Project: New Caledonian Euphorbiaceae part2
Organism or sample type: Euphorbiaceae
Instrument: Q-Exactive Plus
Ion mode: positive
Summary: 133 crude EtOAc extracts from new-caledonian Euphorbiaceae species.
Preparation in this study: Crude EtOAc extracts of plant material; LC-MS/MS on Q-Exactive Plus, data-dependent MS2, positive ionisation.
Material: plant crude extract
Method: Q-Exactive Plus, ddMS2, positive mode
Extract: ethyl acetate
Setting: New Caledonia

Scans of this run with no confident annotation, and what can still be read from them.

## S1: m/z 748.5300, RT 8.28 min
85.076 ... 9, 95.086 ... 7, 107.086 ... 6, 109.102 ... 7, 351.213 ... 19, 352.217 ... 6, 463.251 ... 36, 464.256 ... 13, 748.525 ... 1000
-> Low-mass fragments fit 109.102 C8H13+, 107.086 C8H11+, 95.086 C7H11+, 85.076 C4H9N2+.

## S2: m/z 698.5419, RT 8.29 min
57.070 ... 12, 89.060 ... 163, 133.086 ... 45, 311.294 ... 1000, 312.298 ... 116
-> Low-mass fragments fit 89.060 C4H9O2+.

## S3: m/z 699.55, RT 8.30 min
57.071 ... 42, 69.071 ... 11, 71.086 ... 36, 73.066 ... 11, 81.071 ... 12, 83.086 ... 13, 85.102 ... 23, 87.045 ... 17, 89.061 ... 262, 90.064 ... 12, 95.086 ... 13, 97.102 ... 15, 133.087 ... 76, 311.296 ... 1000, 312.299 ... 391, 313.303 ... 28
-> Ion formula probably C36H76NO11+. What was isolated is the M+1 isotope of that ion. Confidence 0.64.

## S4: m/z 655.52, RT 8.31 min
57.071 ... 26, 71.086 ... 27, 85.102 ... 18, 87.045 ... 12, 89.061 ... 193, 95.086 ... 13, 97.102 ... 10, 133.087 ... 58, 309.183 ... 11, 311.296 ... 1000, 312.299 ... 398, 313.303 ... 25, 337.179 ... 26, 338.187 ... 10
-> [M+NH4]+ of C34H68O10; a weak lead is CCCCCCCCCCCCCCCCCC(=O)OCCOCCOCCOCCOCCOCCOCCOCCO or something close to it. Class: Fatty Acyls. What was isolated is the M+1 isotope of that ion. Confidence 0.67.

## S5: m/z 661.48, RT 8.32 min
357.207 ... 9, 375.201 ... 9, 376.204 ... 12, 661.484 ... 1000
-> Ion formula probably C34H68NaO10+. What was isolated is the M+2 isotope of that ion.

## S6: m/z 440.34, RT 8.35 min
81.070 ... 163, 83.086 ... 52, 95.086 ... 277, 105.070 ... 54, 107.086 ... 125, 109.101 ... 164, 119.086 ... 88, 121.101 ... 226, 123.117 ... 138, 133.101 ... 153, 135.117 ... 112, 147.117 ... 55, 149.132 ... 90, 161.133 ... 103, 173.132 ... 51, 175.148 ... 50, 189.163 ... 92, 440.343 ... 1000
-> Low-mass fragments fit 161.133 C12H17+, 149.132 C11H17+, 119.086 C9H11+, 109.101 C8H13+, 107.086 C8H11+, 105.070 C8H9+, 95.086 C7H11+, 83.086 C6H11+, 81.070 C6H9+.

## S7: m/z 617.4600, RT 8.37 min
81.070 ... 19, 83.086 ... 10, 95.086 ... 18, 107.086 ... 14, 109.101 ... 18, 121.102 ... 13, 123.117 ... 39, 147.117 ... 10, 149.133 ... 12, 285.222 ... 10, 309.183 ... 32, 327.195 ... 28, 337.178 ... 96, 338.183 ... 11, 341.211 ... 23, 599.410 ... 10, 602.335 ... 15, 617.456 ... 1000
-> Low-mass fragments fit 149.133 C11H17+, 109.101 C8H13+, 107.086 C8H11+, 95.086 C7H11+, 83.086 C6H11+, 81.070 C6H9+.

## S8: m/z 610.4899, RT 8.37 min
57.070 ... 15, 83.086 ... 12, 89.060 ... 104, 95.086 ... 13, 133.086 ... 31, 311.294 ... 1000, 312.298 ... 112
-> Low-mass fragments fit 89.060 C4H9O2+.

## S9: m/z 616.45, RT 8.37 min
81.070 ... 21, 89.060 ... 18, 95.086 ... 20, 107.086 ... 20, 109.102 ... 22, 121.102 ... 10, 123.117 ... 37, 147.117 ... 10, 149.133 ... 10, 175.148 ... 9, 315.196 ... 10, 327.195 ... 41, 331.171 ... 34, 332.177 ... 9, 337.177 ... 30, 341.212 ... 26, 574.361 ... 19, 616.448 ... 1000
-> Low-mass fragments fit 149.133 C11H17+, 109.102 C8H13+, 107.086 C8H11+, 95.086 C7H11+, 89.060 C4H9O2+, 81.070 C6H9+.

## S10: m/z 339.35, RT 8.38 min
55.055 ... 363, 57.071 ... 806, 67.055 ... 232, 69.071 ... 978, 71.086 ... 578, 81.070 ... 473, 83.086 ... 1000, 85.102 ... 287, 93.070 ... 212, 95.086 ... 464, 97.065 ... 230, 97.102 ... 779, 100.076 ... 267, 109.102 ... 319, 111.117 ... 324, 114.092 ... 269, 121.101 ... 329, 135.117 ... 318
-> Low-mass fragments fit 111.117 C8H15+, 109.102 C8H13+, 97.102 C7H13+, 97.065 C6H9O+, 95.086 C7H11+, 93.070 C7H9+, 85.102 C6H13+, 83.086 C6H11+, 81.070 C6H9+, 71.086 C5H11+, 69.071 C5H9+, 67.055 C5H7+, 57.071 C4H9+, 55.055 C4H7+.

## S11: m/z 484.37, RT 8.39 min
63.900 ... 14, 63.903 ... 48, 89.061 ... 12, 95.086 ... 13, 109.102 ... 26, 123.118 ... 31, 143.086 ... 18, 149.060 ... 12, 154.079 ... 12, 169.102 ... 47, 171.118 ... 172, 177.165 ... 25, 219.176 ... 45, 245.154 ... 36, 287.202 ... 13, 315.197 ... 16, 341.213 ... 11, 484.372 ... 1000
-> Low-mass fragments fit 171.118 C13H15+, 169.102 C13H13+, 143.086 C11H11+, 109.102 C8H13+, 95.086 C7H11+, 89.061 C4H9O2+.

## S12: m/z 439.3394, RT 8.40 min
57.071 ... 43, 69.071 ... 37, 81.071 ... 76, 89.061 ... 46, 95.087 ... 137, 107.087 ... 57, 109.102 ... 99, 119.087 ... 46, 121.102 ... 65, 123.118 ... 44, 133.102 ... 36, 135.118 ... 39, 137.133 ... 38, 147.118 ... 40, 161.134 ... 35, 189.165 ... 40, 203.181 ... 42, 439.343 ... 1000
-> Low-mass fragments fit 161.134 C12H17+, 137.133 C10H17+, 119.087 C9H11+, 109.102 C8H13+, 107.087 C8H11+, 95.087 C7H11+, 89.061 C4H9O2+, 81.071 C6H9+, 69.071 C5H9+.

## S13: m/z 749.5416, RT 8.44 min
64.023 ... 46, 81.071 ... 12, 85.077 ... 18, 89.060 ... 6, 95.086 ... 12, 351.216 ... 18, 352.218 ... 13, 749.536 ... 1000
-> Low-mass fragments fit 95.086 C7H11+, 89.060 C4H9O2+, 85.077 C4H9N2+, 81.071 C6H9+.

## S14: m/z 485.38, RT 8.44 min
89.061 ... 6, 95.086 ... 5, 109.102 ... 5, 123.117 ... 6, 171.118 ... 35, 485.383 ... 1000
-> Low-mass fragments fit 171.118 C13H15+, 109.102 C8H13+, 95.086 C7H11+, 89.061 C4H9O2+.

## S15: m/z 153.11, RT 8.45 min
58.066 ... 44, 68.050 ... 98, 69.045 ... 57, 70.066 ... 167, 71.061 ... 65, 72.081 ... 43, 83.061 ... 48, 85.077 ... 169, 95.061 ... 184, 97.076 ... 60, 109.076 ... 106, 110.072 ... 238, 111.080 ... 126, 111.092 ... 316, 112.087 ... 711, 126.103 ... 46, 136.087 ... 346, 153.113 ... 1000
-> Low-mass fragments fit 85.077 C4H9N2+, 72.081 C4H10N+, 71.061 C3H7N2+, 70.066 C4H8N+, 58.066 C3H8N+.

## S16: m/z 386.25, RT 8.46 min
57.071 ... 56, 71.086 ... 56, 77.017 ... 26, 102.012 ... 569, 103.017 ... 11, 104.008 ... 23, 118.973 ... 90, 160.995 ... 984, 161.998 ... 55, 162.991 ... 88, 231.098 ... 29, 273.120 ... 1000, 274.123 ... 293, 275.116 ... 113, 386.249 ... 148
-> Likely formula C19H36N4S2 ([M+H]+, ion C19H37N4S2+). What was isolated is the M+1 isotope of that ion. Confidence 0.73.

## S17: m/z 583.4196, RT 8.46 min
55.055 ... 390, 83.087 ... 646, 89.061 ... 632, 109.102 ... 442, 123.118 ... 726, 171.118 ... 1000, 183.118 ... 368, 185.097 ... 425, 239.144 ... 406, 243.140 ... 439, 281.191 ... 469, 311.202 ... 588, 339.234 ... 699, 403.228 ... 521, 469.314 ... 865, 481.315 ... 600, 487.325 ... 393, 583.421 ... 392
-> Low-mass fragments fit 171.118 C13H15+, 109.102 C8H13+, 89.061 C4H9O2+, 83.087 C6H11+, 55.055 C4H7+.

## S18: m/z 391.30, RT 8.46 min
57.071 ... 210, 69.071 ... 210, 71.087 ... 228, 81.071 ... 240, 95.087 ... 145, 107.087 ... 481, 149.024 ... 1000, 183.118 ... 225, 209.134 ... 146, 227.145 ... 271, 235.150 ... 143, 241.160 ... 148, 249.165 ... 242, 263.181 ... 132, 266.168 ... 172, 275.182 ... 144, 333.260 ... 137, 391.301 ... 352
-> Low-mass fragments fit 107.087 C8H11+, 95.087 C7H11+, 81.071 C6H9+, 71.087 C5H11+, 69.071 C5H9+.

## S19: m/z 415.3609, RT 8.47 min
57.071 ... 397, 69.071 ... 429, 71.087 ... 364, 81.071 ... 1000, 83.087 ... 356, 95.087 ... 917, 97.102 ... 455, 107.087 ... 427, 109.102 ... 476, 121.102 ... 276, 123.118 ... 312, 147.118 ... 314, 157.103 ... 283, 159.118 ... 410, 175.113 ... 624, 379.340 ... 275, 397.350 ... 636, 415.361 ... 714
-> Low-mass fragments fit 107.087 C8H11+, 95.087 C7H11+, 83.087 C6H11+, 81.071 C6H9+.

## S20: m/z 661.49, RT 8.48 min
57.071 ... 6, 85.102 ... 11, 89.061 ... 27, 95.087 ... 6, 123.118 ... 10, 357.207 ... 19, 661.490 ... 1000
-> Low-mass fragments fit 89.061 C4H9O2+, 85.102 C6H13+, 57.071 C4H9+.

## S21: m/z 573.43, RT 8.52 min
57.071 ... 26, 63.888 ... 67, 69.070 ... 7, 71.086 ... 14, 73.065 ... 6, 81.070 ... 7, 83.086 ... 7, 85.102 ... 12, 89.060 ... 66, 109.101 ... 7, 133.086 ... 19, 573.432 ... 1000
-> Low-mass fragments fit 109.101 C8H13+, 89.060 C4H9O2+, 85.102 C6H13+, 83.086 C6H11+, 81.070 C6H9+, 73.065 C4H9O+, 71.086 C5H11+, 69.070 C5H9+, 57.071 C4H9+.

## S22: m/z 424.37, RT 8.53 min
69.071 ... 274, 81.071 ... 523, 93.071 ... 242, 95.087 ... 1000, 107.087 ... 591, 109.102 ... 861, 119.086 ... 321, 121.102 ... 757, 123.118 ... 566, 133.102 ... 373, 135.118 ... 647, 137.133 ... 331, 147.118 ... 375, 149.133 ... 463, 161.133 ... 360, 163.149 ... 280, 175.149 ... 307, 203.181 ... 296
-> Low-mass fragments fit 163.149 C12H19+, 161.133 C12H17+, 149.133 C11H17+, 137.133 C10H17+, 119.086 C9H11+, 109.102 C8H13+, 107.087 C8H11+, 95.087 C7H11+, 93.071 C7H9+, 81.071 C6H9+, 69.071 C5H9+.

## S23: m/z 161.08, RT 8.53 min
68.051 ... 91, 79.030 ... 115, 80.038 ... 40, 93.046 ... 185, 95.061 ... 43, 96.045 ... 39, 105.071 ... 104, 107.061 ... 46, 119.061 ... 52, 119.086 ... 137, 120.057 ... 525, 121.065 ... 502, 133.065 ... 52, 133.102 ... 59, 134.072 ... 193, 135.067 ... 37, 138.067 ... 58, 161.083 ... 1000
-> Low-mass fragments fit 95.061 C5H7N2+, 68.051 C4H6N+.

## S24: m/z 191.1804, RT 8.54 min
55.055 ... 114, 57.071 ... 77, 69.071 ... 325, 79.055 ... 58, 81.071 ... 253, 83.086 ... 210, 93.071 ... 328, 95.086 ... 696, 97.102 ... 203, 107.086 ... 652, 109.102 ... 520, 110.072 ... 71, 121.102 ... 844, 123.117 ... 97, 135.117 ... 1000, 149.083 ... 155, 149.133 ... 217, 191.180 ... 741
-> Low-mass fragments fit 149.133 C11H17+, 109.102 C8H13+, 107.086 C8H11+, 97.102 C7H13+, 95.086 C7H11+, 93.071 C7H9+, 83.086 C6H11+, 81.071 C6H9+, 79.055 C6H7+, 69.071 C5H9+, 57.071 C4H9+, 55.055 C4H7+.

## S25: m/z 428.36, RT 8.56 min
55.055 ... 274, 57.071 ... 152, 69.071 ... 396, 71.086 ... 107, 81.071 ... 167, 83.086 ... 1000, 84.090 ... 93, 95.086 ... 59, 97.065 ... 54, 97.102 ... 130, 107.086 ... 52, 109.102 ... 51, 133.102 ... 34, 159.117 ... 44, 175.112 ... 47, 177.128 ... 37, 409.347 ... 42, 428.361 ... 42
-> Ion formula probably C29H47O2+. What was isolated is the M+1 isotope of that ion. Confidence 0.73.
